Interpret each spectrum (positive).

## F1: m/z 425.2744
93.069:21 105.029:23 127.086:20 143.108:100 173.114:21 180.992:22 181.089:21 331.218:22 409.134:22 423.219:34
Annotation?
Unassigned. RT 4.2 min.

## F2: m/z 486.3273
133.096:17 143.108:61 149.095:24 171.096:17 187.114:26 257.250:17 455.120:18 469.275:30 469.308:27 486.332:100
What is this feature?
Small ions: 143.108 C8H15O2+, 133.096 C5H13N2O2+. RT 4.3 min.

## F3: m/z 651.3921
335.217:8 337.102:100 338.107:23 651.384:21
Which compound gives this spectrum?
Ion formula probably C30H60NaO13+. Another ion of the same compound would help confirm this. RT 5.1 min.

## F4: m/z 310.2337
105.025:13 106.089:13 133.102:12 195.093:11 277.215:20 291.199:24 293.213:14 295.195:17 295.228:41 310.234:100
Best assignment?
Small ions: 133.102 C10H13+. RT 5.2 min.

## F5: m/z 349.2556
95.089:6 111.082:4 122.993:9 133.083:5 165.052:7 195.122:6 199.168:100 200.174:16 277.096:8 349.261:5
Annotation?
Ranked ion formulas (unconfirmed): C18H37O6+ (score 0.13, explains 34%). RT 5.6 min.

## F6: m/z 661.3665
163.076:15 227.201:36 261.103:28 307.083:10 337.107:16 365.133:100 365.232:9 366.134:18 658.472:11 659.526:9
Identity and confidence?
Ranked ion formulas (unconfirmed): C33H58O11P+ (score 0.18, explains 80%). RT 6.5 min.

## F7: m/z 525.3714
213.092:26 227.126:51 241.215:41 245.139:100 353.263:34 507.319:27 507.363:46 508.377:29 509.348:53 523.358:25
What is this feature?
Ranked ion formulas (unconfirmed): C28H54NaO7+ (score 0.12, explains 87%). Precursor loses H2O to 507.363. RT 6.6 min.

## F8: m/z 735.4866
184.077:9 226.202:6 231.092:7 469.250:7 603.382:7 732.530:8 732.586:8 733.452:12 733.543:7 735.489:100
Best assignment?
The ion is C36H72NaO13+. Another ion of the same compound would help confirm this. RT 6.9 min.

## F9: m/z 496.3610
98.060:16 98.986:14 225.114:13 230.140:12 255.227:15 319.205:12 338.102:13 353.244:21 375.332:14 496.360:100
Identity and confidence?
Ion formula probably C26H51NNaO6+. Another ion of the same compound would help confirm this. RT 7.1 min.

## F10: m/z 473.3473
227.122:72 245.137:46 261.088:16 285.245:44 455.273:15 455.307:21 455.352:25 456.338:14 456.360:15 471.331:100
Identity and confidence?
Unassigned. RT 7.3 min.

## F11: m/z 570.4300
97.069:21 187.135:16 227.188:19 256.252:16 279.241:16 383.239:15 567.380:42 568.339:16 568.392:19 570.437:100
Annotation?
Unknown. RT 7.4 min.

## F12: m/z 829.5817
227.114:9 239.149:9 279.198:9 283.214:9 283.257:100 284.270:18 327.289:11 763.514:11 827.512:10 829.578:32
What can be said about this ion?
Ion formula probably C42H85O15+. Another ion of the same compound would help confirm this. Much of the strong signal is not assigned to this ion. RT 7.5 min.

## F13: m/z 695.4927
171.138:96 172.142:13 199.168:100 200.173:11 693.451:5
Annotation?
Ion formula probably C36H71O12+. Another ion of the same compound would help confirm this. RT 7.7 min.
Fragment ions: m/z 171.138 C10H19O2+; m/z 199.168 C12H23O2+

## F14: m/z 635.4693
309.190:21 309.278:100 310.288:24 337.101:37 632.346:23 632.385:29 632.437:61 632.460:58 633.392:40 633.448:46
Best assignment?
The ion is C34H67O10+. This scan alone may not settle the call. Much of the strong signal is not assigned to this ion. RT 7.7 min.

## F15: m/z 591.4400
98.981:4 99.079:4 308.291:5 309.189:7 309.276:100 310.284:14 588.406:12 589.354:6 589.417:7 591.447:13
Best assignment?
C32H63O9+; most likely C32H62O9 as [M+H]+. No structure assigned. This scan alone may not settle the call. RT 7.7 min.
Candidates for C32H62O9 [M+H]+, with the chance of each: 0.12 CCCCCCCCC=CCCCCCCCC(=O)OCCOCCOCCOCCOCCOCCOCCO (in silico); 0.88 other
Fragment ions: m/z 99.079 C6H11O+; m/z 309.189 C14H29O7+; m/z 309.276 C20H37O2+; m/z 591.447 C32H63O9+ (precursor)

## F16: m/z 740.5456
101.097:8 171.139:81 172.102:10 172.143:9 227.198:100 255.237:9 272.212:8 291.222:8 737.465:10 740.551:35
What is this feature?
The ion is C38H78NO12+. This scan alone may not settle the call. RT 8.3 min.

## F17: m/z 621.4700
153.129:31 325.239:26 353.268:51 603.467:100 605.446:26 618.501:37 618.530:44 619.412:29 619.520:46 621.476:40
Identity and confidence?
Small ions: 153.129 C10H17O+. RT 8.4 min.

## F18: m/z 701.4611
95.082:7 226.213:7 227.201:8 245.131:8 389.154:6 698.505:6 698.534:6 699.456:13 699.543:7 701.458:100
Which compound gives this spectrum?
The ion is C36H70KO10+. Another ion of the same compound would help confirm this. RT 8.7 min.

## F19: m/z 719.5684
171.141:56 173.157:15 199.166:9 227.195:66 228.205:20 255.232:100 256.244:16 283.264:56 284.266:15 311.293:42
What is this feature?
Ion formula probably C40H79O10+. Another ion of the same compound would help confirm this. RT 9.5 min.
Fragment ions: m/z 255.232 C16H31O2+; m/z 283.264 C18H35O2+; m/z 311.293 C20H39O2+

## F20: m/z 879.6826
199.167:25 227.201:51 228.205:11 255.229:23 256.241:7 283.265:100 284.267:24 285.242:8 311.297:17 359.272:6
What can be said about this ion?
Ion formula probably C48H95O13+. Another ion of the same compound would help confirm this. RT 9.8 min.
Fragment ions: m/z 227.201 C14H27O2+; m/z 255.229 C16H31O2+; m/z 283.265 C18H35O2+; m/z 285.242 C17H33O3+; m/z 311.297 C20H39O2+; m/z 359.272 C27H35+

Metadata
Sample origin: Homo sapiens
Mass spectrometer: maXis
Treatment: decomposition of donor body outdoors
Clinical group: deceased
Extract: 80% methanol
Material: skin swab
Method: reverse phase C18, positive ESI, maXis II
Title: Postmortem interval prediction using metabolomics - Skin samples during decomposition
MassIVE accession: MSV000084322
